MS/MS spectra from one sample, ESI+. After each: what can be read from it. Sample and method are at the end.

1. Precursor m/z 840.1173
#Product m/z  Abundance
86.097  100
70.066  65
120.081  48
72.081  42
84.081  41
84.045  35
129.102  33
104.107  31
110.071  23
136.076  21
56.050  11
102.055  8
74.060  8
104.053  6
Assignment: Small ions: 136.076 C8H10NO+, 129.102 C6H13N2O+, 120.081 C8H10N+, 110.071 C5H8N3+, 104.107 C5H14NO+, 102.055 C4H8NO2+, 86.097 C5H12N+, 84.081 C5H10N+, 84.045 C4H6NO+, 74.060 C3H8NO+, 72.081 C4H10N+, 70.066 C4H8N+, 56.050 C3H6N+. Formula: undetermined. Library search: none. RT 5.9 min.

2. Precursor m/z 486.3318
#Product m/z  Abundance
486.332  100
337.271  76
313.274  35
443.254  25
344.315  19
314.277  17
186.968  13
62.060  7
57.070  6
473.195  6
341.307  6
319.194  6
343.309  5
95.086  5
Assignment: Small ions: 95.086 C7H11+, 62.060 C2H8NO+, 57.070 C4H9+. Formula: undetermined. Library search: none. RT 6.8 min.

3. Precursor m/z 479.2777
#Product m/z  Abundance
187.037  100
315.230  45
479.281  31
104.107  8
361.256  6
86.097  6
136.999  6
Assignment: Small ions: 104.107 C5H14NO+, 86.097 C5H12N+. Formula: undetermined. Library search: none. RT 7.6 min.

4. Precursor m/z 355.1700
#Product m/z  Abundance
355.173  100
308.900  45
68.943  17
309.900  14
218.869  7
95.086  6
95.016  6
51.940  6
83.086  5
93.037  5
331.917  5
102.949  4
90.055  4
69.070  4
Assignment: Small ions: 95.086 C7H11+, 90.055 C3H8NO2+, 83.086 C6H11+, 69.070 C5H9+. Formula: undetermined. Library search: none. RT 7.8 min.

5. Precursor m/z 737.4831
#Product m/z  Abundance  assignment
737.483  100  C40H66N4NaO7+ (precursor)
640.431  24
447.359  14
188.068  11  C9H11NNaO2+
493.362  11
380.276  7
449.338  7
403.333  6
285.120  5
59.050  5  C3H7O+
398.206  5
86.097  4  C5H12N+
594.424  4  C34H57N3NaO4+
336.250  4
Assignment: Ion C40H66N4NaO7+, likely [M+Na]+ of C40H66N4O7; structure open. This ion alone may not settle the call. RT 7.8 min.

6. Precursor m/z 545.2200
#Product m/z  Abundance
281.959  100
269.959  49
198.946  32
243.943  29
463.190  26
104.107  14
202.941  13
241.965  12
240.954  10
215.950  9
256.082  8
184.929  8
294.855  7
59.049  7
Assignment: Small ions: 104.107 C5H14NO+, 59.049 C3H7O+. Formula: undetermined. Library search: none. RT 7.6 min.

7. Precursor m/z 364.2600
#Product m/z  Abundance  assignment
266.284  100  C18H36N+ loss of H3PO4
364.262  54  C18H39NO4P+ (precursor)
84.081  18  C5H10N+
69.070  5  C5H9+
56.050  4
58.066  3
86.097  3
55.055  3
98.097  3
83.086  3
222.174  2
328.030  2
267.287  2
131.859  2
Assignment: Composition C18H39NO4P+; not identified further. Likely class: Organic phosphoric acids and derivatives. RT 6.4 min.

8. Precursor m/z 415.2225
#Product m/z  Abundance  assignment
415.223  100  C19H37NaO6P+ (precursor)
176.992  25  C3H7NaO5P+
107.085  4  C8H11+
165.092  4  C10H13O2+
323.756  3
69.070  3  C5H9+
Assignment: [M+Na]+ of C19H37O6P; a weak lead is CPA(16:0/0:0), CCCCCCCCCCCCCCCC(=O)OCC1COP(=O)(O)O1 or something close to it. RT 7.4 min.
Ranked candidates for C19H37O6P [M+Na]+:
CPA(16:0/0:0), CCCCCCCCCCCCCCCC(=O)OCC1COP(=O)(O)O1 (0.66)
none of these (0.34)

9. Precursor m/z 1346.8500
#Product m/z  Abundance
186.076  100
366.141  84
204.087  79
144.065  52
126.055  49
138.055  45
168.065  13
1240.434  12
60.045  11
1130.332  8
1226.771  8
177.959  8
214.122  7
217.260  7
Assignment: Small ions: 144.065 C6H10NO3+, 138.055 C7H8NO2+, 126.055 C6H8NO2+, 60.045 C2H6NO+. Formula: undetermined. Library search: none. RT 8.7 min.

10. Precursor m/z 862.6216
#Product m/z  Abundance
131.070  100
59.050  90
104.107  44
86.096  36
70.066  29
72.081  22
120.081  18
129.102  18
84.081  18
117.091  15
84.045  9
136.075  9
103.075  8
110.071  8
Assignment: Small ions: 120.081 C8H10N+, 117.091 C6H13O2+, 110.071 C5H8N3+, 104.107 C5H14NO+, 103.075 C5H11O2+, 86.096 C5H12N+, 84.081 C5H10N+, 84.045 C4H6NO+, 72.081 C4H10N+, 70.066 C4H8N+, 59.050 C3H7O+. Formula: undetermined. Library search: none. RT 6.4 min.

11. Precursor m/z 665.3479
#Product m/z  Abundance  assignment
86.097  100  C5H12N+
70.066  47  C4H8N+
72.081  39  C4H10N+
84.081  34  C5H10N+
120.081  29  C8H10N+
129.102  28  C6H13N2O+
84.045  21  C4H6NO+
136.076  19  C8H10NO+
110.071  19  C5H8N3+
102.055  9  C4H8NO2+
56.050  7  C3H6N+
101.071  7  C4H9N2O+
201.123  7  C9H17N2O3+
87.056  6  C3H7N2O+
Assignment: Ion formula probably C31H49N6O10+. RT 4.2 min.

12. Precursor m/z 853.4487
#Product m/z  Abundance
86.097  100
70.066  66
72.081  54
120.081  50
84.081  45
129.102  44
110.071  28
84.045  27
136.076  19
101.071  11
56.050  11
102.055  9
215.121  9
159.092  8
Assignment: Small ions: 159.092 C10H11N2+, 136.076 C8H10NO+, 129.102 C6H13N2O+, 120.081 C8H10N+, 110.071 C5H8N3+, 102.055 C4H8NO2+, 101.071 C4H9N2O+, 86.097 C5H12N+, 84.081 C5H10N+, 84.045 C4H6NO+, 72.081 C4H10N+, 70.066 C4H8N+, 56.050 C3H6N+. Formula: undetermined. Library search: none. RT 4.2 min.

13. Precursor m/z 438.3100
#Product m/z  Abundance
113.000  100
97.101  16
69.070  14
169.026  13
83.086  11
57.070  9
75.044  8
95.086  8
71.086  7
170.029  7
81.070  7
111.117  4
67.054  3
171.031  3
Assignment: Small ions: 97.101 C7H13+, 95.086 C7H11+, 83.086 C6H11+, 81.070 C6H9+, 75.044 C3H7O2+, 71.086 C5H11+, 69.070 C5H9+, 57.070 C4H9+. Formula: undetermined. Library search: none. RT 8.5 min.

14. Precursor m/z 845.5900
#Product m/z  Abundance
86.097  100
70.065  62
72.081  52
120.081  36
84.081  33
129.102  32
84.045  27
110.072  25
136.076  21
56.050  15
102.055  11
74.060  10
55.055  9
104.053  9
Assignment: Small ions: 136.076 C8H10NO+, 129.102 C6H13N2O+, 120.081 C8H10N+, 102.055 C4H8NO2+, 86.097 C5H12N+, 84.081 C5H10N+, 84.045 C4H6NO+, 74.060 C3H8NO+, 72.081 C4H10N+, 70.065 C4H8N+, 56.050 C3H6N+, 55.055 C4H7+. Formula: undetermined. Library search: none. RT 5.3 min.

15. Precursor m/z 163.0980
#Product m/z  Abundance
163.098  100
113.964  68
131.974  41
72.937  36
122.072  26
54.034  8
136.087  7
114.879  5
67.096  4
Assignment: Ion formula probably C8H11N4+. The call may need more than this one scan. RT 10.0 min.

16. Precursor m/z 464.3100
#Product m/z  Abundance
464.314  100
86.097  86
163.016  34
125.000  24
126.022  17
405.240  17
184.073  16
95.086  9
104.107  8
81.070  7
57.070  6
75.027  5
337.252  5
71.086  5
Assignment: Small ions: 104.107 C5H14NO+, 95.086 C7H11+, 86.097 C5H12N+, 81.070 C6H9+, 71.086 C5H11+, 57.070 C4H9+. Formula: undetermined. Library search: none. RT 5.9 min.

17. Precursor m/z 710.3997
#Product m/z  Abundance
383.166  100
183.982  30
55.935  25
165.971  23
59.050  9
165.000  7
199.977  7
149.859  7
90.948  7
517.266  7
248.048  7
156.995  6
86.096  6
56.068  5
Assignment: Small ions: 86.096 C5H12N+, 59.050 C3H7O+. Formula: undetermined. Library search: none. RT 7.7 min.

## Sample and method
Sample origin: Mus musculus
Instrument: Q Exactive
Run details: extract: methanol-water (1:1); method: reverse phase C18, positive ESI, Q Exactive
Study: ABX 3D Mouse Plates 1-16
Keywords: 3DMouse
MassIVE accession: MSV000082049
